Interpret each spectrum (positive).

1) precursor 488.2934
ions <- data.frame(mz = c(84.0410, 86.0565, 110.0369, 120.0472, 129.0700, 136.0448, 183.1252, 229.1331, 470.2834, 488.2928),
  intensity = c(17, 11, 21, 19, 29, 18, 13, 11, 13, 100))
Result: Mass differences fit H2O to 470.2834. Retention 3.8 min.

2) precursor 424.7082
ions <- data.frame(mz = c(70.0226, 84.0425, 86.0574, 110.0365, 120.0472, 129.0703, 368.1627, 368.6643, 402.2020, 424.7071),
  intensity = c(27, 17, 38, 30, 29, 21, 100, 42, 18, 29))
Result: Not annotated. Retention 4.0 min.

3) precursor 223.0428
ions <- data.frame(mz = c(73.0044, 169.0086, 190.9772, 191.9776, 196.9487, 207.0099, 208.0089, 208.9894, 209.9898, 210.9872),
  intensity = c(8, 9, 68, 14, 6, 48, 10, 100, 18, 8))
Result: Reads as inorganic or metal-containing ion. A better scan would help confirm this. Retention 4.0 min.

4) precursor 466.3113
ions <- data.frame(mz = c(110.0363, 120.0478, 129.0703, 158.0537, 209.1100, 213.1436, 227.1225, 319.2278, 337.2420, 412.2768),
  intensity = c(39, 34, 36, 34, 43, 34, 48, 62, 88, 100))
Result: Ranked ion formulas (unconfirmed): C25H44N3O3S+, score 0.09. Retention 3.8 min.

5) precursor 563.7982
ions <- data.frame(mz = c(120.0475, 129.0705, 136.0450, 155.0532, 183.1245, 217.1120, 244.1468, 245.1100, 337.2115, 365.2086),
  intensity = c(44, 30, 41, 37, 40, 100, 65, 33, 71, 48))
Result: No annotation. Retention 3.2 min.

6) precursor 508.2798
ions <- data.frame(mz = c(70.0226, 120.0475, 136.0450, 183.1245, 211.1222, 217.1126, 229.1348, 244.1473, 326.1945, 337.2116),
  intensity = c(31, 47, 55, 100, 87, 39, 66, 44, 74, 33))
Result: Not annotated. Retention 3.0 min.

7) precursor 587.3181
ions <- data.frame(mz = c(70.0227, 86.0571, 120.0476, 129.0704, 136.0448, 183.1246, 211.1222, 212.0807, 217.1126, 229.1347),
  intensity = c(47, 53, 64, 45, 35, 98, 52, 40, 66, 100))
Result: Unassigned. Retention 3.1 min.

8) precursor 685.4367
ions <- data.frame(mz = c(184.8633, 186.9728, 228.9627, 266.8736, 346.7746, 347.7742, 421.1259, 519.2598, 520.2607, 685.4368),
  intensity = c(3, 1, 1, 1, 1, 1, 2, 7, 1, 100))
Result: Tentative composition C42H63NaO4P+. Another ion of the same compound would help confirm this. Retention 6.8 min.

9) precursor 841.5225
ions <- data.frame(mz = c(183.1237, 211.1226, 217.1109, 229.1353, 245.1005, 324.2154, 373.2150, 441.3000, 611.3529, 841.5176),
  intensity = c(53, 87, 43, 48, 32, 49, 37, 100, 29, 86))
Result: Unassigned. Retention 3.6 min.

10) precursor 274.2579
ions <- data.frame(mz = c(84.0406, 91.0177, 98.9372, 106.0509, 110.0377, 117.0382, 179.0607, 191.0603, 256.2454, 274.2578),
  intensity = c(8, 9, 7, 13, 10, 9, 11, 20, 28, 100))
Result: No annotation. Retention 4.3 min.

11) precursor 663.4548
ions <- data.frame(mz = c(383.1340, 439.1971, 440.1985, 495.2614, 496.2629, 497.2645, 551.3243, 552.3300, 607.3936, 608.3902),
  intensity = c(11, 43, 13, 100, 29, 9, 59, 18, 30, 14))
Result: Tentative composition C42H64O4P+. This spectrum alone may not be enough to confirm it. Retention 8.4 min.

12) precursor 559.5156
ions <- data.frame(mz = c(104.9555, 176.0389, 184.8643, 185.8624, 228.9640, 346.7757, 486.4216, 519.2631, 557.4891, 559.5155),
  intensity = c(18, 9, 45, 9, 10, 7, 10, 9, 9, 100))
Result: Reads as inorganic or metal-containing ion. A better scan would help confirm this. Retention 7.2 min.

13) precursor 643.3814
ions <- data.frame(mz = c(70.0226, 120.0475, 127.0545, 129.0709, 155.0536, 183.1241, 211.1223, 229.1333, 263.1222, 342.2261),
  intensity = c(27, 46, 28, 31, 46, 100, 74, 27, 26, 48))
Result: By mass alone: 127.0545 C10H7+. Retention 3.5 min.

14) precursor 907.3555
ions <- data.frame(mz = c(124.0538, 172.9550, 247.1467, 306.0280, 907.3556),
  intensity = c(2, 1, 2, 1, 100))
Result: Tentative composition C42H60NaO20+. A better scan would help confirm this. Retention 6.7 min.

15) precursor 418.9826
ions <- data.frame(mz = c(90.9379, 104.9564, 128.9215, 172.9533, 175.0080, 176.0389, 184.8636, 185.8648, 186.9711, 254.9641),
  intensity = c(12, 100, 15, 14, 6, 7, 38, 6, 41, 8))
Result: Reads as inorganic or metal-containing ion. Retention 6.5 min.

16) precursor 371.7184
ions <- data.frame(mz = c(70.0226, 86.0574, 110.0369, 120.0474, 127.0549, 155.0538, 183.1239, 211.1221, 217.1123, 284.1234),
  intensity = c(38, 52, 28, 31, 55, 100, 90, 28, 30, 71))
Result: By mass alone: 127.0549 C10H7+. Retention 3.5 min.

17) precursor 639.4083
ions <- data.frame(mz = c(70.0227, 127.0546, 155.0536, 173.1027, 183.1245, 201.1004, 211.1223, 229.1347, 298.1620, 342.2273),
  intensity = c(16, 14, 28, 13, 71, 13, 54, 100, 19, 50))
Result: By mass alone: 173.1027 C6H13N4O2+, 127.0546 C10H7+. Retention 3.4 min.

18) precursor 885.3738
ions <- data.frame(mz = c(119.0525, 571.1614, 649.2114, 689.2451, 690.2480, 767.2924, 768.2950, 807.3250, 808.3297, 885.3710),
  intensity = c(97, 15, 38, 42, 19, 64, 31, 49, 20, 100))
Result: Tentative composition C42H61O20+. Another ion of the same compound would help confirm this. Retention 6.6 min.

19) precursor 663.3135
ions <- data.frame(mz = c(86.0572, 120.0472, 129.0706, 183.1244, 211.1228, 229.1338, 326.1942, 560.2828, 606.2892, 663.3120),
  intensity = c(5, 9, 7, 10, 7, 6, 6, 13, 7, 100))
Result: No confident match or formula. Retention 3.2 min.

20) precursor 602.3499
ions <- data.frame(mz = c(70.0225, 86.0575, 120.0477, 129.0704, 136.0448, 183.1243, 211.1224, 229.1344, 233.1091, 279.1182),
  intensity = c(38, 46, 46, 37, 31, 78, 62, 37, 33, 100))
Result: No confident match or formula. Retention 3.1 min.

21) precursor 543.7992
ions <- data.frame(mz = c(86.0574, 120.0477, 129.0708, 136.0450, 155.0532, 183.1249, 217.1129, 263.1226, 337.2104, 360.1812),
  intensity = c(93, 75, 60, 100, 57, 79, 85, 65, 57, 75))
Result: No annotation. Retention 3.0 min.

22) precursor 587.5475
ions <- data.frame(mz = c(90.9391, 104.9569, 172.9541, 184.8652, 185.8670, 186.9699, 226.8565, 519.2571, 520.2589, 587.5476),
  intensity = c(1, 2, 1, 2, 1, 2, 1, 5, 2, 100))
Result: Reads as inorganic or metal-containing ion. A better scan would help confirm this. Retention 7.3 min.

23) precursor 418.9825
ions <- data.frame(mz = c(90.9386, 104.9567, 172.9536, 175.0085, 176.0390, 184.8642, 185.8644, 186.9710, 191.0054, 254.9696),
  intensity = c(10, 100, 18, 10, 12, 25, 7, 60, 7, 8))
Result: Reads as inorganic or metal-containing ion. Retention 7.8 min.

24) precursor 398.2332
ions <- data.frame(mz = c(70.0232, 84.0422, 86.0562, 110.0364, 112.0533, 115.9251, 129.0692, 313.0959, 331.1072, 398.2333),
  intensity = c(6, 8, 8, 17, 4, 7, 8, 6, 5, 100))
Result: Tentative composition C24H32NO4+. A better scan would help confirm this. Retention 4.5 min.

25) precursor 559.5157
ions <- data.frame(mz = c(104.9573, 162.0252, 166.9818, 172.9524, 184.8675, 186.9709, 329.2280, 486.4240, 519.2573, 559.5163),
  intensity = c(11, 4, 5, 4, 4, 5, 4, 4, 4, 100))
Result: Reads as inorganic or metal-containing ion. A better scan would help confirm this. Retention 8.0 min.

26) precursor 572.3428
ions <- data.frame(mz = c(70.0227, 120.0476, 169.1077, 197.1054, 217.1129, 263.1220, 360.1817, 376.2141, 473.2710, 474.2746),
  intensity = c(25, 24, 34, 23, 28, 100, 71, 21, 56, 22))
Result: By mass alone: 169.1077 C7H13N4O+. Retention 3.3 min.

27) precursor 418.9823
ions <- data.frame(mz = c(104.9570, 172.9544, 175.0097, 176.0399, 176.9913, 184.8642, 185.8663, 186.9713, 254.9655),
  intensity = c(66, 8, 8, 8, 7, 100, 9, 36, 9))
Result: Reads as inorganic or metal-containing ion. Retention 7.0 min.

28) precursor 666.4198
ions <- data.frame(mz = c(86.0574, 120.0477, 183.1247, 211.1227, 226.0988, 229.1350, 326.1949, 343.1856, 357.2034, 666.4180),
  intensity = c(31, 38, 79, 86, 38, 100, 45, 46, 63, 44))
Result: No confident match or formula. Retention 3.1 min.

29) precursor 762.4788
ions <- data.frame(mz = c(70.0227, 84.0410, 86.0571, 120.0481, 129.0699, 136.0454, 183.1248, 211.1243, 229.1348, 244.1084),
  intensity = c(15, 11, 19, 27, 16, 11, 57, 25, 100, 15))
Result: No annotation. Retention 3.8 min.

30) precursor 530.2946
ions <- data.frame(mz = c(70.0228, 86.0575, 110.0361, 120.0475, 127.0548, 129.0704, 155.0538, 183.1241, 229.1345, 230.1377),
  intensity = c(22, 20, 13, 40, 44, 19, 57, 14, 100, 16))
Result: By mass alone: 127.0548 C10H7+. Retention 3.2 min.

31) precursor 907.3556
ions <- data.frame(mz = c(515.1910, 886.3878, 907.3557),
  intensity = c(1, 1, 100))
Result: Tentative composition C42H60NaO20+. A better scan would help confirm this. Retention 6.6 min.

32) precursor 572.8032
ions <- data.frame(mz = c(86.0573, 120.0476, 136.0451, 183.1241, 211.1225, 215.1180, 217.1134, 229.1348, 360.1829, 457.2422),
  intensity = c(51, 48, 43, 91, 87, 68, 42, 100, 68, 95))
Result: Unknown. Retention 3.0 min.

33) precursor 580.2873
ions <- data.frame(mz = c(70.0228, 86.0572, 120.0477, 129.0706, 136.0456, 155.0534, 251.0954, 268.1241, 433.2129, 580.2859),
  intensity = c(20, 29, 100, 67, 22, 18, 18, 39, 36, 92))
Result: Unknown. Retention 3.0 min.

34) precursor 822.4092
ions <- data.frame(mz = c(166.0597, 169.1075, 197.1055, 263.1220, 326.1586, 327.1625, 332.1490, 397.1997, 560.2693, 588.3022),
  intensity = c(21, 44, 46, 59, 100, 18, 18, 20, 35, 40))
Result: By mass alone: 169.1075 C7H13N4O+. Retention 3.1 min.

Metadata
Instrument: impact HD
Study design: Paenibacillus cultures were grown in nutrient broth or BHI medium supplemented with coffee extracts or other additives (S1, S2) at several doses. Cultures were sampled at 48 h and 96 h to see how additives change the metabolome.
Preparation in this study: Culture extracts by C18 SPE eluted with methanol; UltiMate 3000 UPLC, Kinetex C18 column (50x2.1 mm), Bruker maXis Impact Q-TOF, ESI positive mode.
Run type: medium control
Time: 96 h
Medium: Nutrient Broth
Material: bacterial culture extract
Dataset: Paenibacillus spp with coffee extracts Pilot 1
